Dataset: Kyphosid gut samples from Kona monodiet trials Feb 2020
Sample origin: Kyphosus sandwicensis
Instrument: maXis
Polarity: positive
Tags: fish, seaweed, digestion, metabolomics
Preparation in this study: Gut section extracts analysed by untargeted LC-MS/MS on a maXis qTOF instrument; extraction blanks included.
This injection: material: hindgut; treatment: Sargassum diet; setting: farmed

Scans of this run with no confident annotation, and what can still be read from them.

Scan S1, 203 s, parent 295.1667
84.0440:14[C4H6NO+] 86.0961:50[C5H12N+] 120.0808:57[C8H10N+] 121.0828:7 123.0433:7[C7H7O2+] 129.1033:6 130.0868:8[C6H12NO2+] 136.0744:32 164.0937:100[C9H12N2O+•] 165.0555:11[C9H9O3+] 165.0959:7 166.0854:13[C9H12NO2+] 182.0832:9 231.1133:7[C13H15N2O2+ loss of C2H8O2]
Assignment: Likely H-Leu-Tyr-OH, CC(C)CC(N)C(=O)NC(Cc1ccc(O)cc1)C(=O)O or a close isomer (C15H22N2O4, [M+H]+). Estimated probability 0.70.
Ranked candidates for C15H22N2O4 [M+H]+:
H-Leu-Tyr-OH, CC(C)CC(N)C(=O)NC(Cc1ccc(O)cc1)C(=O)O, p=0.15
Ile-Tyr, CCC(C)C(N)C(=O)NC(Cc1ccc(O)cc1)C(=O)O, p=0.08
2-(6-aminohexanoylamino)-3-(4-hydroxyphenyl)propanoic acid, NCCCCCC(=O)NC(Cc1ccc(O)cc1)C(=O)O, p=0.04
something else, p=0.73

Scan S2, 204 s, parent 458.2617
86.0963:48[C5H12N+] 110.0719:21[C5H8N3+] 129.1037:10 156.0767:44[C6H10N3O2+] 157.1353:14 173.1286:69[C8H17N2O2+] 174.1340:11 185.0952:10[C13H13O+] 185.1292:13[C9H17N2O2+] 187.1090:100 201.0874:11[C8H13N2O4+] 215.1400:11[C10H19N2O3+] 267.1099:14 274.1386:11[C11H20N3O5+]
Assignment: Ion C20H36N5O7+, likely [M+H]+ of C20H35N5O7; structure open. This scan alone may not settle the call. Estimated probability 0.83.
Ranked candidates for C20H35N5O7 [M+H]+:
CC(C)CC(NC(=O)C(C)N)C(=O)NC(C)C(=O)N1CCCC1C(=O)NC(CO)C(=O)O (in silico), p=0.10
CCC(C)C(NC(=O)C(C)N)C(=O)NC(C)C(=O)N1CCCC1C(=O)NC(CO)C(=O)O (in silico), p=0.04
something else, p=0.86

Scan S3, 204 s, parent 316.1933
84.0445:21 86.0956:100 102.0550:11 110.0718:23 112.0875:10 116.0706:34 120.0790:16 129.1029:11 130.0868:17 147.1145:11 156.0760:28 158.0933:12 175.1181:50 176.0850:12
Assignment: Small ions: 130.0868 C6H12NO2+, 116.0706 C5H10NO2+, 102.0550 C4H8NO2+, 84.0445 C4H6NO+. No confident formula. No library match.

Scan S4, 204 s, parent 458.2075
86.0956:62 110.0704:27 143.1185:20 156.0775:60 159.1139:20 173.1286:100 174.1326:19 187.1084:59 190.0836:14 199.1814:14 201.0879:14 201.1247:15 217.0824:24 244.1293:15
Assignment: Small ions: 173.1286 C8H17N2O2+, 143.1185 C7H15N2O+. No confident formula. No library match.

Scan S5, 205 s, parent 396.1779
84.0446:8[C4H6NO+] 86.0964:17[C5H12N+] 102.0539:18 110.0717:13[C5H8N3+] 120.0810:100[C8H10N+] 129.1017:17[C6H13N2O+] 130.0863:10[C6H12NO2+] 136.0752:36[C8H10NO+] 187.1071:10[C8H15N2O3+] 201.1267:14[C14H17O+] 211.0582:31[C8H9N3O4+•] 216.0646:9[C12H10NO3+] 227.1022:9[C10H15N2O4+] 249.1229:17[C13H17N2O3+]
Assignment: Best ion formula, uncertain: C18H26N3O7+. Estimated probability 0.70.

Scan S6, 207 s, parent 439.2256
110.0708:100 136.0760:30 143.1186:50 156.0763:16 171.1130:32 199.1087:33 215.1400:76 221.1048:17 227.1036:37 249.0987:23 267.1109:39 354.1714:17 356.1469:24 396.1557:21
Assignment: Small ions: 171.1130 C8H15N2O2+, 156.0763 C6H10N3O2+, 143.1186 C7H15N2O+, 136.0760 C8H10NO+, 110.0708 C5H8N3+. No confident formula. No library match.

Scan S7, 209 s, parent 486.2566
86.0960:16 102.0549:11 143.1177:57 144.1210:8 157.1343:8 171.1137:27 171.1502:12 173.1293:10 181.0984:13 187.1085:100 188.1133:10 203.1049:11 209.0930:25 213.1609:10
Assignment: Small ions: 102.0549 C4H8NO2+, 86.0960 C5H12N+. No confident formula. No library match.

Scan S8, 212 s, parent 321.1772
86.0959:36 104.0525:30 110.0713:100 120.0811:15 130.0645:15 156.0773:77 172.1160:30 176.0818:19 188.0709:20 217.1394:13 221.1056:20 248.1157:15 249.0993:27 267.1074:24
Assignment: Small ions: 120.0811 C8H10N+, 110.0713 C5H8N3+, 86.0959 C5H12N+. No confident formula. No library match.

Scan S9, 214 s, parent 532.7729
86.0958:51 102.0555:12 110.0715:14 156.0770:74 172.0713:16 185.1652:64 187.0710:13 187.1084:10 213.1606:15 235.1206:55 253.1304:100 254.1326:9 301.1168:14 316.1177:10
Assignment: Small ions: 172.0713 C6H10N3O3+, 102.0555 C4H8NO2+, 86.0958 C5H12N+. No confident formula. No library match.

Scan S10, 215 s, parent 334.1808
86.0956:37[C5H12N+] 101.0702:17[C4H9N2O+] 110.0718:61[C5H8N3+] 130.0633:10 141.1027:12[C7H13N2O+] 142.1237:32 146.0609:15[C9H8NO+] 155.1177:16[C8H15N2O+] 156.0790:10 159.0927:13 187.1448:100[C9H19N2O2+] 188.0705:43 188.1472:13 255.1439:16
Assignment: Ion C14H28N3O4S+, likely [M+H]+ of C14H27N3O4S; structure open. This scan alone may not settle the call. Estimated probability 0.93.
Ranked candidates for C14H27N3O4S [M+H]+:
Ala-Ile-Met, CCC(C)C(NC(=O)C(C)N)C(=O)NC(CCSC)C(=O)O, p=0.29
Ala-Leu-Met, CSCCC(NC(=O)C(CC(C)C)NC(=O)C(C)N)C(=O)O, p=0.07
something else, p=0.64

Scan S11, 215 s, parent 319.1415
86.0965:46[C5H12N+] 104.0528:15 110.0717:48[C5H8N3+] 130.0658:48[C9H8N+] 146.0604:59[C9H8NO+] 156.0772:45[C6H10N3O2+] 159.0914:22[C10H11N2+] 169.0762:24[C11H9N2+] 170.0633:14 171.0930:15 172.1171:19 173.1291:40 188.0713:100[C11H10NO2+] 285.0883:16
Assignment: Tentatively Asn-Trp, NC(=O)CC(N)C(=O)NC(Cc1c[nH]c2ccccc12)C(=O)O or a related isomer (C15H18N4O4, [M+H]+). Class: Carboxylic acids and derivatives. This scan alone may not settle the call. Estimated probability 0.61.
Ranked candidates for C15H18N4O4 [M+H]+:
Asn-Trp, NC(=O)CC(N)C(=O)NC(Cc1c[nH]c2ccccc12)C(=O)O, p=0.61
something else, p=0.39

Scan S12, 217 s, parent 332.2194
84.0442:13[C4H6NO+] 86.0960:35[C5H12N+] 110.0713:26[C5H8N3+] 116.0686:11 120.0803:30[C8H10N+] 130.0645:11[C9H8N+] 142.1221:25[C8H16NO+] 143.1193:12 146.0597:12[C9H8NO+] 159.0936:11 187.1444:100[C9H19N2O2+] 188.0709:30 188.1487:11 270.1243:11
Assignment: Ion C15H30N3O5+, likely [M+H]+ of C15H29N3O5; structure open. Estimated probability 0.80.
Ranked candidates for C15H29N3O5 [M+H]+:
Thr-Ile-Val, CCC(C)C(NC(=O)C(N)C(C)O)C(=O)NC(C(=O)O)C(C)C, p=0.10
Thr-Leu-Val, CC(C)CC(NC(=O)C(N)C(C)O)C(=O)NC(C(=O)O)C(C)C, p=0.05
something else, p=0.85

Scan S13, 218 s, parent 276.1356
110.0713:6[C5H8N3+] 118.0646:8[C8H8N+] 120.0806:7[C8H10N+] 130.0654:5[C9H8N+] 132.0837:5 143.0797:8 144.0822:11 146.0616:37 147.0614:5 159.0915:13[C10H11N2+] 170.0618:8 188.0713:100[C11H10NO2+ loss of C3H8N2O] 189.0745:12 205.0947:6
Assignment: Likely Alanyl-tryptophan, CC(N)C(=O)NC(Cc1c[nH]c2ccccc12)C(=O)O or a close isomer (C14H17N3O3, [M+H]+). Estimated probability 0.71.
Ranked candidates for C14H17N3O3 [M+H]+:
Alanyl-tryptophan, CC(N)C(=O)NC(Cc1c[nH]c2ccccc12)C(=O)O, p=0.71
something else, p=0.29

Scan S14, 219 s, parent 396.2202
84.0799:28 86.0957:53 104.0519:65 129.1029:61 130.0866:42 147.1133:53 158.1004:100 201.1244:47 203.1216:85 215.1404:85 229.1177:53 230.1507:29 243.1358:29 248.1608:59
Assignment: Small ions: 130.0866 C6H12NO2+, 129.1029 C6H13N2O+, 86.0957 C5H12N+. No confident formula. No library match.

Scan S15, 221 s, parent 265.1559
86.0951:6 103.0550:7[C8H7+] 104.0544:3 110.0713:4 116.0701:10[C5H10NO2+] 120.0812:100[C8H10N+] 121.0835:9 131.0517:2 149.0613:4 156.0776:2 159.0913:2 166.0860:12[C9H12NO2+ loss of C5H9NO]
Assignment: Likely Phenylalanylvaline, CC(C)C(NC(=O)C(N)Cc1ccccc1)C(=O)O or a close isomer (C14H20N2O3, [M+H]+). This scan alone may not settle the call. Estimated probability 0.86.
Ranked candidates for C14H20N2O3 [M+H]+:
Phenylalanylvaline, CC(C)C(NC(=O)C(N)Cc1ccccc1)C(=O)O, p=0.86
something else, p=0.14

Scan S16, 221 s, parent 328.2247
84.0816:6[C5H10N+] 86.0954:24[C5H12N+] 103.0529:9 116.0706:29[C5H10NO2+] 120.0812:100[C8H10N+] 121.0842:16 134.0475:32[C7H6N2O+•] 136.0755:16[C8H10NO+] 146.0617:8 165.0554:10[C9H9O3+] 175.0754:7[C11H11O2+] 185.1670:15 188.0694:6 247.1206:45
Assignment: Ion C16H30N3O4+, likely [M+H]+ of C16H29N3O4; structure open. This scan alone may not settle the call. Estimated probability 0.92.

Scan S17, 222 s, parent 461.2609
84.0436:26[C4H6NO+] 86.0959:92[C5H12N+] 120.0811:26[C8H10N+] 129.1052:21 132.1023:26[C6H14NO2+] 173.1291:30[C8H17N2O2+] 183.1139:67 185.0943:22[C11H11N3+•] 187.1437:24[C9H19N2O2+] 197.1294:60[C10H17N2O2+] 203.1036:84[C8H15N2O4+] 213.0871:26[C9H13N2O4+] 231.0990:51 243.1353:100
Assignment: Ion C20H37N4O8+, likely [M+H]+ of C20H36N4O8; structure open. This scan alone may not settle the call. Estimated probability 0.83.
Ranked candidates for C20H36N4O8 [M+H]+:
CC(C)CC(NC(=O)C(CCC(=O)O)NC(=O)C(NC(=O)C(N)C(C)C)C(C)O)C(=O)O (in silico), p=0.07
CCC(C)C(NC(=O)C(CCC(=O)O)NC(=O)C(NC(=O)C(N)C(C)C)C(C)O)C(=O)O (in silico), p=0.05
something else, p=0.88

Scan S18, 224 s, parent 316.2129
81.0697:7[C6H9+] 84.0805:17[C5H10N+] 102.0914:100[C5H12NO+] 103.0949:5 110.0702:3 115.0385:17[C5H7O3+] 120.0829:3 123.1170:31[C9H15+] 128.1074:17[C7H14NO+] 132.0831:3 136.0757:3 171.1004:30 173.1291:3 316.2134:20[C16H30NO5+ (precursor)]
Assignment: Ion C16H30NO5+, likely [M+H]+ of C16H29NO5; structure open. Estimated probability 0.88.
Ranked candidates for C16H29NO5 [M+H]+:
COC(=O)CCC(=O)OCCN1C(C)(C)CC(O)CC1(C)C, p=0.11
CC1(C)CC(OC(=O)CCCC(=O)O)CC(C)(C)N1CCO (in silico), p=0.03
COC(=O)CCC(=O)OC1CC(C)(C)N(CCO)C(C)(C)C1 (in silico), p=0.03
something else, p=0.83

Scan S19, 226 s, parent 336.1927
84.0791:6 86.0957:16[C5H12N+] 104.0522:4 110.0704:5[C5H8N3+] 120.0809:100[C8H10N+] 121.0866:6 129.1027:3 132.0834:4 136.0735:4 146.0609:7[C9H8NO+] 159.0925:3 188.0723:12 191.1203:3 233.1632:3
Assignment: Tentatively Phe-Ile-Gly, CCC(C)C(NC(=O)C(N)Cc1ccccc1)C(=O)NCC(=O)O or a related isomer (C17H25N3O4, [M+H]+). Estimated probability 0.52.
Ranked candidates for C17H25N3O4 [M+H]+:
Phe-Leu-Gly, CC(C)CC(NC(=O)C(N)Cc1ccccc1)C(=O)NCC(=O)O, p=0.11
Phe-Ile-Gly, CCC(C)C(NC(=O)C(N)Cc1ccccc1)C(=O)NCC(=O)O, p=0.10
something else, p=0.79

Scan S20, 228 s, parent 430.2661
84.0440:15[C4H6NO+] 86.0959:48[C5H12N+] 129.0654:24[C5H9N2O2+] 141.0658:15[C6H9N2O2+] 169.1338:19[C9H17N2O+] 189.1249:21 196.1456:97 197.1295:100 214.1553:92[C10H20N3O2+] 215.1572:17 224.1407:33[C13H20O3+•] 225.1262:14[C14H15N3+•] 242.1511:19 412.2551:14[C19H34N5O5+ loss of H2O]
Assignment: Ion C19H36N5O6+, likely [M+H]+ of C19H35N5O6; structure open. Estimated probability 0.97.
Ranked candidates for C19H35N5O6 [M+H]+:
CC(C)CC(NC(=O)C(N)CCC(N)=O)C(=O)NC(CC(C)C)C(=O)NCC(=O)O, p=0.15
something else, p=0.85

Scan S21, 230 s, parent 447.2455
86.0961:59[C5H12N+] 120.0813:21[C8H10N+] 129.1024:15[C6H13N2O+] 143.1188:17[C7H15N2O+] 159.0937:13 159.1131:22[C7H15N2O2+] 173.1289:100[C8H17N2O2+] 183.1131:18[C9H15N2O2+] 185.1652:24[C10H21N2O+] 187.1460:30 197.1290:28[C10H17N2O2+] 201.1245:31 215.1405:27 229.1201:28[C13H15N3O+•]
Assignment: Best ion formula, uncertain: C19H35N4O8+. Estimated probability 0.69.

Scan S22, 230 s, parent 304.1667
84.0799:2 86.0970:3 110.0699:3 118.0644:5[C8H8N+] 130.0639:3 132.0814:8[C9H10N+] 144.0790:13 146.0602:52[C9H8NO+] 159.0925:20[C10H11N2+] 160.0948:4 170.0629:10 188.0708:100[C11H10NO2+] 189.0742:11 205.0982:9
Assignment: Tentatively tryptophylvaline, CC(C)C(NC(=O)C(N)Cc1c[nH]c2ccccc12)C(=O)O or a related isomer (C16H21N3O3, [M+H]+). This scan alone may not settle the call. Estimated probability 0.67.
Ranked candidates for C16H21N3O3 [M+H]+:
tryptophylvaline, CC(C)C(NC(=O)C(N)Cc1c[nH]c2ccccc12)C(=O)O, p=0.67
something else, p=0.33

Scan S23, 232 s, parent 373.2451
83.0596:9[C4H7N2+] 84.0435:16[C4H6NO+] 86.0966:30[C5H12N+] 101.0704:7[C4H9N2O+] 129.0658:46[C5H9N2O2+] 132.1010:11[C6H14NO2+] 152.1074:15[C9H14NO+] 169.1341:22[C9H17N2O+] 196.1454:100 197.1293:57[C10H17N2O2+] 198.1343:9 214.1559:28[C10H20N3O2+] 224.1415:11[C13H20O3+•] 355.2377:7
Assignment: Tentatively Gln-Leu-Ile, CCC(C)C(NC(=O)C(CC(C)C)NC(=O)C(N)CCC(N)=O)C(=O)O or a related isomer (C17H32N4O5, [M+H]+). Estimated probability 0.52.
Ranked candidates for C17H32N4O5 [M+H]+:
Gln-Ile-Leu, CCC(C)C(NC(=O)C(N)CCC(N)=O)C(=O)NC(CC(C)C)C(=O)O, p=0.13
Gln-Leu-Leu, CC(C)CC(NC(=O)C(CC(C)C)NC(=O)C(N)CCC(N)=O)C(=O)O, p=0.12
Gln-Leu-Ile, CCC(C)C(NC(=O)C(CC(C)C)NC(=O)C(N)CCC(N)=O)C(=O)O, p=0.08
Gln-Ile-Ile, CCC(C)C(NC(=O)C(NC(=O)C(N)CCC(N)=O)C(C)CC)C(=O)O, p=0.06
something else, p=0.61

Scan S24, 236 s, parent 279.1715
86.0964:74[C5H12N+] 103.0536:10[C8H7+] 107.0487:3 120.0808:100[C8H10N+] 121.0831:7 166.0856:10[C9H12NO2+]
Assignment: Tentatively H-Phe-Leu-OH, CC(C)CC(NC(=O)C(N)Cc1ccccc1)C(=O)O or a related isomer (C15H22N2O3, [M+H]+). Estimated probability 0.54.

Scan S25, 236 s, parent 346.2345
84.0437:4[C4H6NO+] 84.0810:4[C5H10N+] 86.0960:34[C5H12N+] 101.0706:12[C4H9N2O+] 124.1133:4 136.0752:6[C8H10NO+] 142.1224:19[C8H16NO+] 143.1187:8[C7H15N2O+] 159.0905:3 169.1338:3 187.1447:100[C9H19N2O2+] 188.1482:6 215.1385:6[C10H19N2O3+] 245.1862:4
Assignment: Tentatively Thr-Leu-Ile, CCC(C)C(NC(=O)C(CC(C)C)NC(=O)C(N)C(C)O)C(=O)O or a related isomer (C16H31N3O5, [M+H]+). Estimated probability 0.51.
Ranked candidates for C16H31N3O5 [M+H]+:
Thr-Ile-Leu, CCC(C)C(NC(=O)C(N)C(C)O)C(=O)NC(CC(C)C)C(=O)O, p=0.10
Thr-Ile-Ile, CCC(C)C(NC(=O)C(NC(=O)C(N)C(C)O)C(C)CC)C(=O)O, p=0.08
Thr-Leu-Ile, CCC(C)C(NC(=O)C(CC(C)C)NC(=O)C(N)C(C)O)C(=O)O, p=0.05
Thr-Leu-Leu, CC(C)CC(NC(=O)C(CC(C)C)NC(=O)C(N)C(C)O)C(=O)O, p=0.04
something else, p=0.73

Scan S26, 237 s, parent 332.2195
84.0434:2 86.0958:56[C5H12N+] 87.0551:5[C3H7N2O+] 87.0976:4 102.0550:3 110.0714:4 120.0795:11 128.1070:20[C7H14NO+] 130.0680:3 132.1012:3 173.1293:100[C8H17N2O2+] 174.1319:10 201.0739:3 203.1233:3
Assignment: Tentatively Ser-Ile-Leu, CCC(C)C(NC(=O)C(N)CO)C(=O)NC(CC(C)C)C(=O)O or a related isomer (C15H29N3O5, [M+H]+). Estimated probability 0.51.
Ranked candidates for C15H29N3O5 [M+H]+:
Ser-Ile-Ile, CCC(C)C(NC(=O)C(NC(=O)C(N)CO)C(C)CC)C(=O)O, p=0.16
Ser-Ile-Leu, CCC(C)C(NC(=O)C(N)CO)C(=O)NC(CC(C)C)C(=O)O, p=0.10
Ser-Leu-Leu, CC(C)CC(NC(=O)C(CC(C)C)NC(=O)C(N)CO)C(=O)O, p=0.04
Ser-Leu-Ile, CCC(C)C(NC(=O)C(CC(C)C)NC(=O)C(N)CO)C(=O)O, p=0.04
something else, p=0.66

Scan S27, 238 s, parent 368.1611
86.0959:11[C5H12N+] 91.0541:11[C7H7+] 110.0716:5[C5H8N3+] 119.0489:10[C8H7O+] 120.0798:12[C8H10N+] 129.1028:7[C6H13N2O+] 136.0756:100[C8H10NO+] 137.0792:5 144.0788:6 146.0598:19[C9H8NO+] 159.0907:10[C10H11N2+] 188.0708:72[C11H10NO2+] 189.0756:7 205.0947:7
Assignment: Likely YW dipeptide, NC(Cc1ccc(O)cc1)C(=O)NC(Cc1c[nH]c2ccccc12)C(=O)O or a close isomer (C20H21N3O4, [M+H]+). Estimated probability 0.73.
Ranked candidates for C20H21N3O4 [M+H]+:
YW dipeptide, NC(Cc1ccc(O)cc1)C(=O)NC(Cc1c[nH]c2ccccc12)C(=O)O, p=0.73
something else, p=0.27

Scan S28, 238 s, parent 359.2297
86.0958:100[C5H12N+] 120.0802:27[C8H10N+] 132.1022:20[C6H14NO2+] 141.1023:33[C7H13N2O+] 155.1185:22[C8H15N2O+] 156.1012:20[C8H14NO2+] 166.0863:13[C9H12NO2+] 172.1150:15 183.1139:25 184.0729:14[C9H12O4+•] 188.0712:33[C11H10NO2+] 200.1408:23 201.1233:63[C9H17N2O3+] 217.1366:21
Assignment: Tentatively Asn-Ile-Leu, CCC(C)C(NC(=O)C(N)CC(N)=O)C(=O)NC(CC(C)C)C(=O)O or a related isomer (C16H30N4O5, [M+H]+). Estimated probability 0.52.

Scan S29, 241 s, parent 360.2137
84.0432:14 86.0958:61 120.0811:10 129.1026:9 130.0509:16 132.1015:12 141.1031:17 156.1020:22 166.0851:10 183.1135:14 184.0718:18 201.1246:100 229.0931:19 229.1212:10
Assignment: Ion C16H30N3O6+, likely [M+H]+ of C16H29N3O6; structure open.
